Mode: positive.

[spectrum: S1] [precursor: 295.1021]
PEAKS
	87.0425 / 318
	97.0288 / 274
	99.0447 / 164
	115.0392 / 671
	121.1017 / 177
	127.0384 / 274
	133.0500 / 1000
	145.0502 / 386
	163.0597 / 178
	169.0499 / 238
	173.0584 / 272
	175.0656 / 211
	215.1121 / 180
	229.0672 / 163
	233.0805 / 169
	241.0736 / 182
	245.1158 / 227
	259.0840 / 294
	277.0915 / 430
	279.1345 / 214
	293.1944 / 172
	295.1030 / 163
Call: The ion is C11H19O9+. tR 2.7 min.

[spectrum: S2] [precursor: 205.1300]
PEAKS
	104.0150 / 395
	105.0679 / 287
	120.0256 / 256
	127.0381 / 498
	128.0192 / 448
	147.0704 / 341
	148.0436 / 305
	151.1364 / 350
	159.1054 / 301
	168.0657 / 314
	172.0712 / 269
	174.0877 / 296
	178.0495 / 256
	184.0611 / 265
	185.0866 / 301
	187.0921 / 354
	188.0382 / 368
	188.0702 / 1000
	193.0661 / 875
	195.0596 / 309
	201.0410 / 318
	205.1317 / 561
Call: Neutral losses: CH5N to 174.0877. tR 1.5 min.

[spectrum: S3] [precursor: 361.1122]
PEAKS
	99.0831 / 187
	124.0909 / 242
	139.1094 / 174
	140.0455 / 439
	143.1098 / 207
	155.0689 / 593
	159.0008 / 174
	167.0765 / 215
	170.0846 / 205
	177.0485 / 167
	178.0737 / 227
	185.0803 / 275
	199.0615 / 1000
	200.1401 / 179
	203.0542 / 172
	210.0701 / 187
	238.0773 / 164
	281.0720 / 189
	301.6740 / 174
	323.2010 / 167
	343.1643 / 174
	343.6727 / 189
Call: Best ion formula, uncertain: C15H21O10+. A better scan would help confirm this. Much of the strong signal is not assigned to this ion. tR 1.7 min.

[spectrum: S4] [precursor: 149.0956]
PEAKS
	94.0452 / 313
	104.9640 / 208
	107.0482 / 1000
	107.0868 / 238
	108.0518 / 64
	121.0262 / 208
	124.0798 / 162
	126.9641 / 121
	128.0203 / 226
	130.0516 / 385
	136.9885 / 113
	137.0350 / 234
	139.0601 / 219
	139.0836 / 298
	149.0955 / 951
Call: Best ion formula, uncertain: C10H13O+. tR 1.3 min.

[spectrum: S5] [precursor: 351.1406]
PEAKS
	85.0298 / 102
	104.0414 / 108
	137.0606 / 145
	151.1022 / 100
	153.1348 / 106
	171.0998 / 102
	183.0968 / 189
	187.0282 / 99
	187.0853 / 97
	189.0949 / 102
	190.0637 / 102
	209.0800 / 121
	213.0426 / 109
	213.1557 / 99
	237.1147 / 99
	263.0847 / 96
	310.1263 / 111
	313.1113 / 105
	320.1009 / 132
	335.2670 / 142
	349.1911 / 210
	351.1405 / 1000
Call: Best ion formula, uncertain: C16H24NaO7+. Another ion of the same compound would help confirm this. tR 1.5 min.

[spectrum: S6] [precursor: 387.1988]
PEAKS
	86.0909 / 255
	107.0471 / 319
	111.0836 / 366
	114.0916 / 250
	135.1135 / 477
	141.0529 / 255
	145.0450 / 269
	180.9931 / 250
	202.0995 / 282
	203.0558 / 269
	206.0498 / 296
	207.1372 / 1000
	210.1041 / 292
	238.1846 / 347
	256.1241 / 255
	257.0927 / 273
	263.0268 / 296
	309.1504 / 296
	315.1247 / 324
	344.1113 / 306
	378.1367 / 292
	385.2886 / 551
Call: Neutral losses: C6H6 to 309.1504. Fragments with one fitting formula: 114.0916 C6H12NO+. tR 1.3 min.

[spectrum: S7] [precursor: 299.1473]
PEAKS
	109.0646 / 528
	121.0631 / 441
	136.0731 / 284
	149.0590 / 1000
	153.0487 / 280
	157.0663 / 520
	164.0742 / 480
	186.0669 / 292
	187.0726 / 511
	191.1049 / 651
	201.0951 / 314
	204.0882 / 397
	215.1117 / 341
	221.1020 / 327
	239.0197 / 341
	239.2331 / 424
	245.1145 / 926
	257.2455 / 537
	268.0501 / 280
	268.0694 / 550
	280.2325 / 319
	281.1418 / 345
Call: Neutral losses: 3 H2O to 245.1145. tR 2.1 min.

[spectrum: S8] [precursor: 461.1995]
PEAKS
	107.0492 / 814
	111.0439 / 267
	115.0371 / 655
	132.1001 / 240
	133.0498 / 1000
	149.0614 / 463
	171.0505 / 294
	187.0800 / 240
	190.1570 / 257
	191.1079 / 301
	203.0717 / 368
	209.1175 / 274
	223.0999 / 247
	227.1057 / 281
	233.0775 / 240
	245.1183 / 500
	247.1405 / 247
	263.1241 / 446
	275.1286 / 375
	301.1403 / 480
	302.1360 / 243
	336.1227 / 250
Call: No annotation. tR 2.0 min.

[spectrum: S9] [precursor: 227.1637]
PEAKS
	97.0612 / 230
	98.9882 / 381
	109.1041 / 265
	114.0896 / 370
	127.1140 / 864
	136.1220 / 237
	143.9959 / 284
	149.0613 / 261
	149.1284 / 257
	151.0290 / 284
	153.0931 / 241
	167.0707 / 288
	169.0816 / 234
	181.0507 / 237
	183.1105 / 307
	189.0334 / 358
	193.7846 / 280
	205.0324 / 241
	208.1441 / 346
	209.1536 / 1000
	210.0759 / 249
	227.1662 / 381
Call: Best ion formula, uncertain: C13H23O3+. Much of the strong signal is not assigned to this ion. tR 1.1 min.

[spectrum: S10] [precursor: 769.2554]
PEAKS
	123.0439 / 184 = C7H7O2+
	139.0399 / 322 = C7H7O3+
	163.1513 / 116
	185.0813 / 231 = C9H13O4+
	207.0665 / 153 = C11H11O4+
	209.0832 / 100
	271.0756 / 245 = C19H11O2+
	281.1039 / 156 = C14H17O6+
	291.0865 / 1000 = C15H15O6+
	292.0899 / 401
	293.1043 / 154
	306.1482 / 110 = C17H22O5+•
	317.1242 / 150 = C14H21O8+
	332.1289 / 100
	342.1339 / 123
	382.1836 / 100
	407.1768 / 104
	425.1418 / 116 = C20H25O10+
	441.1323 / 123
	442.1893 / 107
	501.1461 / 107 = C18H29O16+
	767.3601 / 106
Call: Best ion formula, uncertain: C35H45O19+. (p = 0.69). tR 2.5 min.

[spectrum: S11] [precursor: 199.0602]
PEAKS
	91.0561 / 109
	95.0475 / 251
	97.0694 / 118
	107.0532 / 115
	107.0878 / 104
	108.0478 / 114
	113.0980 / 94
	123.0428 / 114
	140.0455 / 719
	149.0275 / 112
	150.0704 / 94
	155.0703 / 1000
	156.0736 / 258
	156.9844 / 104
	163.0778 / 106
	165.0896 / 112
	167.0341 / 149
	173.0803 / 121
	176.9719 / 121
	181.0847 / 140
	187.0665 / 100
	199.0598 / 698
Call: Likely formula C9H10O5 ([M+H]+, ion C9H11O5+). tR 1.9 min.

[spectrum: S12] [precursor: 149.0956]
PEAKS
	100.9940 / 60
	102.1039 / 65
	102.1179 / 39
	107.0484 / 1000 = C7H7O+
	107.0807 / 132
	108.0508 / 143
	116.8883 / 41
	118.0475 / 112
	121.0285 / 79
	121.0427 / 94
	121.0657 / 187 = C8H9O+
	130.0131 / 79
	130.0539 / 87
	131.0515 / 105
	133.0615 / 59
	134.1047 / 90
	143.1027 / 65
	149.0948 / 474 = C10H13O+ precursor
Call: Best ion formula, uncertain: C10H13O+. (p = 0.69). tR 2.0 min.

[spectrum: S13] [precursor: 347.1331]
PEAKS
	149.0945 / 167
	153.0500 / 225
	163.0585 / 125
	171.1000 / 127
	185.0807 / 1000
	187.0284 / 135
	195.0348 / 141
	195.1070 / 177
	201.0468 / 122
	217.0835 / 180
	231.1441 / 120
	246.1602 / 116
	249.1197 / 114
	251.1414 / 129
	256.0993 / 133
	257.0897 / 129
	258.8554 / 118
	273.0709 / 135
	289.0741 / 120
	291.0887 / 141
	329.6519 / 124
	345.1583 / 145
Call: Best ion formula, uncertain: C15H23O9+. A better scan would help confirm this. Much of the strong signal is not assigned to this ion. tR 1.0 min.

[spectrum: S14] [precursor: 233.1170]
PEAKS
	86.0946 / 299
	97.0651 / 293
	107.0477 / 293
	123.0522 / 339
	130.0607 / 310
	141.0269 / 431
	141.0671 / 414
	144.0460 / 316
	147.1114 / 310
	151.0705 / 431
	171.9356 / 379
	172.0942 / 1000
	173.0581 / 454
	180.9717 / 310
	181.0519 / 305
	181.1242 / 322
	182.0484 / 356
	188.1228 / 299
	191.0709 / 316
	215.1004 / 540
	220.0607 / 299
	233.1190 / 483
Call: Neutral losses: C3H6 to 191.0709. Fragments with one fitting formula: 97.0651 C6H9O+. tR 2.1 min.

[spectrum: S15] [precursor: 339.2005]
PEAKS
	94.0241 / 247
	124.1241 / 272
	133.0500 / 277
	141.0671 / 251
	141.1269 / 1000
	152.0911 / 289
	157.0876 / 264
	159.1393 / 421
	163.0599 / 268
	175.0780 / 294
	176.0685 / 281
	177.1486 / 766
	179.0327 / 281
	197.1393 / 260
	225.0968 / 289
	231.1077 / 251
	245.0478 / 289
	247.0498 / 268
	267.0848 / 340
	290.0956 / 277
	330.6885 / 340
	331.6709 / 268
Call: Neutral losses: C6H10O5 to 177.1486. tR 2.5 min.

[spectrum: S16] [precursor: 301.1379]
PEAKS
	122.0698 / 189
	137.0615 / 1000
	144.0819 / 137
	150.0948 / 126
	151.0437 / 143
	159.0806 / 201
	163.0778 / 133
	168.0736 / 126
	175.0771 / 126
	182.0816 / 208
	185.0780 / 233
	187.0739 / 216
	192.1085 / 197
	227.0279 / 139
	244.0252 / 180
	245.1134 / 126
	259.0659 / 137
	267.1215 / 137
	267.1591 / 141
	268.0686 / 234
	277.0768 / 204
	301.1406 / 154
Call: Unassigned. tR 2.0 min.

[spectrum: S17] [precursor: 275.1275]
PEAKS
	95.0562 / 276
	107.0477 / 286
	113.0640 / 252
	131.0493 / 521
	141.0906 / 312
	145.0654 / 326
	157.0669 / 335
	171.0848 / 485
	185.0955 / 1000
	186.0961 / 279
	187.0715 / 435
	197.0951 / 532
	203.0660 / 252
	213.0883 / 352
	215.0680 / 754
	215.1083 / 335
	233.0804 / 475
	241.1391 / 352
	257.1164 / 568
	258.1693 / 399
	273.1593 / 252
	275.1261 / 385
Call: The ion is C16H19O4+. Much of the strong signal is not assigned to this ion. tR 2.7 min.

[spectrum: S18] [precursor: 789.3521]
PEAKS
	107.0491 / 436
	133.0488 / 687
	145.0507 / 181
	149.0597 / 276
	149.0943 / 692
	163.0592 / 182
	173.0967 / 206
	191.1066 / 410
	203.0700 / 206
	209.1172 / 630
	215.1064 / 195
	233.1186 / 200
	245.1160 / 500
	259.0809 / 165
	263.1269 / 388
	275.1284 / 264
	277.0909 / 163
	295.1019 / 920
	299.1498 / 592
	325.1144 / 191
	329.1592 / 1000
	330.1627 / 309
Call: Not annotated. tR 2.9 min.

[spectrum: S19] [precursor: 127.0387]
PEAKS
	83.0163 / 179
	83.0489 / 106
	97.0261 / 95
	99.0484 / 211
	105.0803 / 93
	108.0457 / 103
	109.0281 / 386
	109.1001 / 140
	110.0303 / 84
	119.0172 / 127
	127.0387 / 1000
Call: Best ion formula, uncertain: C6H7O3+. tR 0.9 min.

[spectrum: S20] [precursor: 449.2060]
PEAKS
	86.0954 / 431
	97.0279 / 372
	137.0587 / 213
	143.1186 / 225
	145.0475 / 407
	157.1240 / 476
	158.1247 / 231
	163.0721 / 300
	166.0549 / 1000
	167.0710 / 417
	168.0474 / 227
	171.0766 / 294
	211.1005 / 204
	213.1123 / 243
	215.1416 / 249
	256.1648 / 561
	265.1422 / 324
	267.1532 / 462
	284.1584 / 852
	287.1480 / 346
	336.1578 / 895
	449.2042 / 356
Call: Fragments with one fitting formula: 143.1186 C7H15N2O+, 86.0954 C5H12N+. tR 2.6 min.

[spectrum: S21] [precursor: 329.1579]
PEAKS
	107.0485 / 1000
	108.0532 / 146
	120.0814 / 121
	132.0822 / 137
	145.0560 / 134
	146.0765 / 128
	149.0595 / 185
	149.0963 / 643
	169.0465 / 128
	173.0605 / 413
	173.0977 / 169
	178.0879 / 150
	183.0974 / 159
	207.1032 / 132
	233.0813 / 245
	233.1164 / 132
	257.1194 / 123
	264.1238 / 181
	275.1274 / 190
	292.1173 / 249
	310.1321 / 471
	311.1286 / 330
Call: Fragments with one fitting formula: 120.0814 C8H10N+. tR 1.0 min.

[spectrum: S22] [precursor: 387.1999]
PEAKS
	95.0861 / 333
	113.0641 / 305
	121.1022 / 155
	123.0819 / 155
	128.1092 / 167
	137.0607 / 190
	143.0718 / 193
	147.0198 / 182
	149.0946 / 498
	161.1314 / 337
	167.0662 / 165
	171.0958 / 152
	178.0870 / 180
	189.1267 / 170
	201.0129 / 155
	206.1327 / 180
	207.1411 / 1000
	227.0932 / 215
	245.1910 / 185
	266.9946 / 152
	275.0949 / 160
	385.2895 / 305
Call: Fragments with one fitting formula: 137.0607 C8H9O2+, 121.1022 C9H13+, 95.0861 C7H11+. tR 2.0 min.

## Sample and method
Listed for the study as a whole: Homo sapiens, environmental samples
Mass spectrometer: maXis
Preparation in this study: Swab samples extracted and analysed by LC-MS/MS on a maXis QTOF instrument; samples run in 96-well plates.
Material: house floor surface
Data set: Amazon skin and environmental samples
